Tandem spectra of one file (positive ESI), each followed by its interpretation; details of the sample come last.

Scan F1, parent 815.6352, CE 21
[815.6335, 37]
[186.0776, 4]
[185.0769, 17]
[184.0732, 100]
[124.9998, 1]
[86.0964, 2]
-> Probably PC 38:2, C46H88NO8P, as [M+H]+. What was isolated is the M+1 isotope of that ion. Estimated probability 0.85. Eluted at 498 s.

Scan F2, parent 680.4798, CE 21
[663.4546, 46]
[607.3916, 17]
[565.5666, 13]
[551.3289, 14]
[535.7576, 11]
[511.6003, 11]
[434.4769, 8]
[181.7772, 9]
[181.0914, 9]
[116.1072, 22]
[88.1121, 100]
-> Tentative composition C42H67NO4P+. Estimated probability 0.57. Eluted at 498 s.
Peaks: m/z 551.3289 C34H48O4P+; m/z 607.3916 C38H56O4P+; m/z 663.4546 C42H64O4P+

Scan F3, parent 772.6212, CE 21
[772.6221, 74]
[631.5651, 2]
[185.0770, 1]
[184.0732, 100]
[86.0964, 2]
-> Ion C44H87NO7P+, likely [M+H]+ of C44H86NO7P; structure open. Likely class: Glycerophospholipids. Estimated probability 0.72. Eluted at 499 s.
Peaks: m/z 184.0732 C5H15NO4P+; m/z 772.6221 C44H87NO7P+ (precursor)

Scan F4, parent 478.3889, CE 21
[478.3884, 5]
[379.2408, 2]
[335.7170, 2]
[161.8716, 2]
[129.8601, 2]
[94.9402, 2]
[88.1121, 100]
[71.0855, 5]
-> Tentative composition C29H52NO4+. Likely class: Steroids and steroid derivatives. Estimated probability 0.87. Eluted at 500 s.
Peaks: m/z 71.0855 C5H11+; m/z 88.1121 C5H14N+; m/z 478.3884 C29H52NO4+ (precursor)

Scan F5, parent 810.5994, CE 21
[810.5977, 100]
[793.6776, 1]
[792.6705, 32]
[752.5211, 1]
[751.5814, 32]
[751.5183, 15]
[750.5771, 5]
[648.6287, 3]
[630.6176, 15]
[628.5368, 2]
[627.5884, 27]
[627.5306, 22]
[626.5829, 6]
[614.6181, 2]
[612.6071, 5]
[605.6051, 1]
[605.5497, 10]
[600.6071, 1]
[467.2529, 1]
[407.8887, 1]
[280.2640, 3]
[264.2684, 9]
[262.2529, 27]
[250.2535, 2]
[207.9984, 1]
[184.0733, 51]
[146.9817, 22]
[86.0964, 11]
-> Ion formula C44H86NNaO8P+; adduct and structure open. This scan alone may not settle the call. Estimated probability 0.93. The spectrum may be mixed. Eluted at 500 s.
Peaks: m/z 86.0964 C5H12N+; m/z 146.9817 C2H5NaO4P+; m/z 250.2535 C17H32N+; m/z 262.2529 C18H32N+; m/z 264.2684 C18H34N+; m/z 280.2640 C18H34NO+; m/z 605.5497 C39H73O4+; m/z 612.6071 C42H78NO+; m/z 626.5829 C40H77NNaO2+; m/z 627.5306 C39H72NaO4+; m/z 648.6287 C42H82NO3+; m/z 750.5771 C42H82NNaO6P+; m/z 810.5977 C44H86NNaO8P+ (precursor)

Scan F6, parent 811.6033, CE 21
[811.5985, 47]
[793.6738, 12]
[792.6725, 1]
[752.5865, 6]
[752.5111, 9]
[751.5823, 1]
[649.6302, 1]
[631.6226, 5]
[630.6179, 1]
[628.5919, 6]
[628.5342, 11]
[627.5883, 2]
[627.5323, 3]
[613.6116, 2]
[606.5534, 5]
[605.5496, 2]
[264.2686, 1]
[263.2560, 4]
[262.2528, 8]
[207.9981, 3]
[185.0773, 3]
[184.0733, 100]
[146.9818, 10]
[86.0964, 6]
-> Tentative composition C44H86NNaO8P+. What was isolated is the M+1 isotope of that ion. Estimated probability 0.50. The spectrum may be mixed. Eluted at 501 s.

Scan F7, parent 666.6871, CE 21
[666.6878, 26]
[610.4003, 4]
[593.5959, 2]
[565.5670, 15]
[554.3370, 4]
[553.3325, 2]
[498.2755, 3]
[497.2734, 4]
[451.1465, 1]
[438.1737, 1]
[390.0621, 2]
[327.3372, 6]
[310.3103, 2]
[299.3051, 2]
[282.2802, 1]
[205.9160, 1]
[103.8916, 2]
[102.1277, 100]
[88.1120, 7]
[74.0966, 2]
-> Ranked ion formulas (unconfirmed): C42H88N3O2+ (score 0.44, explains 57%). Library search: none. Eluted at 502 s.

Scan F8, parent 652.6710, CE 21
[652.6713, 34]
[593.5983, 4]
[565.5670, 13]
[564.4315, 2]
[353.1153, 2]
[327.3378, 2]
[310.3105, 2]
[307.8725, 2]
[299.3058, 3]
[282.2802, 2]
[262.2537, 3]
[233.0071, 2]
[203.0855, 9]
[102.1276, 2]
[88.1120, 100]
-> Ranked ion formulas (unconfirmed): C41H86N3O2+ (score 0.56, explains 78%). Assuming C41H86N3O2+: peaks explained: 565.5670 C36H73N2O2+, 88.1120 C5H14N+. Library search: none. Eluted at 502 s.

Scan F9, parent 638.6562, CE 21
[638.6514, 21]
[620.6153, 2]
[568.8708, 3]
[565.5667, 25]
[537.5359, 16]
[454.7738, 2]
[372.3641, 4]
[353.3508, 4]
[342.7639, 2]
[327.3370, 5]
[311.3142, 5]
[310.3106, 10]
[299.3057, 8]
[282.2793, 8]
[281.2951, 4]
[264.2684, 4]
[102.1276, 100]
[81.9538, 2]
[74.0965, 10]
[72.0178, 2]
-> Ranked ion formulas (unconfirmed): C40H84N3O2+ (score 0.46, explains 71%). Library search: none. Eluted at 502 s.

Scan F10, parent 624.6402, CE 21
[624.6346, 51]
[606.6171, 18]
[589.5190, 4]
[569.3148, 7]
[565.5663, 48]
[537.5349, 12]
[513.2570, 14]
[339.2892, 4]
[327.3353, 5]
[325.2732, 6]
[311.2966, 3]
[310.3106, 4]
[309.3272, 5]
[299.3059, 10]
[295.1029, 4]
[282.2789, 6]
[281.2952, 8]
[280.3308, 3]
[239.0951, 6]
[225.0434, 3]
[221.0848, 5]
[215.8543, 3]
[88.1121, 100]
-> Precursor loses C3H9N to 565.5663. Ranked ion formulas (unconfirmed): C39H82N3O2+ (score 0.28, explains 57%). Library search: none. Eluted at 502 s.

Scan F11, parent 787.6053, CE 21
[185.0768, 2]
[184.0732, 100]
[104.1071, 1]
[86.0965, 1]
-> Ion formula C44H85NO8P+; adduct and structure open. Likely class: Glycerophospholipids. What was isolated is the M+1 isotope of that ion. Estimated probability 0.97. The spectrum may be mixed. Eluted at 503 s.

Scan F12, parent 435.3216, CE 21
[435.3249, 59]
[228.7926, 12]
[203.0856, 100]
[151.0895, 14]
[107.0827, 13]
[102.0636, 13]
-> Ranked ion formulas (unconfirmed): C25H43N2O4+ (score 0.27, explains 41%). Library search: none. Eluted at 503 s.

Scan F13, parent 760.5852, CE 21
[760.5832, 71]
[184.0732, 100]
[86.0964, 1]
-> Ion C42H83NO8P+, likely [M+H]+ of C42H82NO8P; structure open. Estimated probability 0.89. Eluted at 503 s.
Peaks: m/z 184.0732 C5H15NO4P+; m/z 760.5832 C42H83NO8P+ (precursor)

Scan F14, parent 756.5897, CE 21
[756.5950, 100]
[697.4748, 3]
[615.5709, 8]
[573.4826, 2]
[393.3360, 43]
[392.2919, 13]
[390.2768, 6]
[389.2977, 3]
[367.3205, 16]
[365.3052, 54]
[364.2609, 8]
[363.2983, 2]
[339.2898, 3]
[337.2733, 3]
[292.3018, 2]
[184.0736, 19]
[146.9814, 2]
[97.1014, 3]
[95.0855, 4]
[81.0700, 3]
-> Precursor loses C2H8NO4P to 615.5709. Formula: undetermined. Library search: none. Eluted at 505 s.

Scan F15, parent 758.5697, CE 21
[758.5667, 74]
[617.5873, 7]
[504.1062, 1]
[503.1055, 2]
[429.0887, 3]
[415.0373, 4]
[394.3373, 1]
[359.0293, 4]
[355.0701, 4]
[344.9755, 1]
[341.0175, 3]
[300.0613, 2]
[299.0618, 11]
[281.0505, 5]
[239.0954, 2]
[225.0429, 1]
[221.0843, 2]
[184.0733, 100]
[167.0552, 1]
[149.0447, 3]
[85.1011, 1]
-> Ion C42H81NO8P+, likely [M+H]+ of C42H80NO8P; structure open. Estimated probability 0.89. The spectrum may be mixed. Eluted at 505 s.
Peaks: m/z 184.0733 C5H15NO4P+; m/z 617.5873 C41H77O3+; m/z 758.5667 C42H81NO8P+ (precursor)

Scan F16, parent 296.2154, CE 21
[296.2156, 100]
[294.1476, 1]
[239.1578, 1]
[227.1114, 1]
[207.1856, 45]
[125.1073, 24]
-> Tentative composition C16H30N3S+. Estimated probability 0.52. Eluted at 505 s.
Peaks: m/z 125.1073 C7H13N2+; m/z 207.1856 C13H23N2+; m/z 296.2156 C16H30N3S+ (precursor)

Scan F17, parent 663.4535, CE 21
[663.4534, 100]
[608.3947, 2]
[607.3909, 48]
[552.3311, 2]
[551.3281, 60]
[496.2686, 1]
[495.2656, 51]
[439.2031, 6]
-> [M+H]+ of C42H63O4P, probably Tris(2,4-di-tert-butylphenyl)phosphate, CC(C)(C)c1ccc(OP(=O)(Oc2ccc(C(C)(C)C)cc2C(C)(C)C)Oc2ccc(C(C)(C)C)cc2C(C)(C)C)c(C(C)(C)C)c1. Likely class: Organic phosphoric acids and derivatives. Estimated probability 0.81. Eluted at 506 s.
Peaks: m/z 439.2031 C26H32O4P+; m/z 495.2656 C30H40O4P+; m/z 551.3281 C34H48O4P+; m/z 607.3909 C38H56O4P+; m/z 663.4534 C42H64O4P+ (precursor)
Candidates for C42H63O4P [M+H]+, with the chance of each: Tris(2,4-di-tert-butylphenyl)phosphate, CC(C)(C)c1ccc(OP(=O)(Oc2ccc(C(C)(C)C)cc2C(C)(C)C)Oc2ccc(C(C)(C)C)cc2C(C)(C)C)c(C(C)(C)C)c1, p=81%; something else, p=19%

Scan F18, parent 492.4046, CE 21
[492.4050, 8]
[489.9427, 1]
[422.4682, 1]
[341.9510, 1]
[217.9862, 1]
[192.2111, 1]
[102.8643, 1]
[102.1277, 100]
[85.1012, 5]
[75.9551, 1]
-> Tentative composition C30H54NO4+. Estimated probability 0.68. Eluted at 506 s.
Peaks: m/z 85.1012 C6H13+; m/z 102.1277 C6H16N+; m/z 492.4050 C30H54NO4+ (precursor)

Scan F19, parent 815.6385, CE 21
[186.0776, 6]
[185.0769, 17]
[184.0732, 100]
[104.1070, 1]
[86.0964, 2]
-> Tentatively the lipid PC 38:2 (C46H88NO8P, [M+H]+). What was isolated is the M+1 isotope of that ion. Estimated probability 0.64. The spectrum may be mixed. Eluted at 507 s.

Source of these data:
Sample origin: Homo sapiens; human cytomegalovirus
Mass spectrometer: Thermo Orbitrap Exploris 240
Preparation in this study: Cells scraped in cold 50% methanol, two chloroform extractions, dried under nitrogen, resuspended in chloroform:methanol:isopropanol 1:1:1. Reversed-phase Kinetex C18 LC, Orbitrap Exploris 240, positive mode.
Material: cultured primary fibroblast cells
Strain: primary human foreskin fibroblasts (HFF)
Dose: 100 ug/mL
Time: 72 hours post infection
Treatment: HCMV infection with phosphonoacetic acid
Method: positive mode, reversed phase C18
Project: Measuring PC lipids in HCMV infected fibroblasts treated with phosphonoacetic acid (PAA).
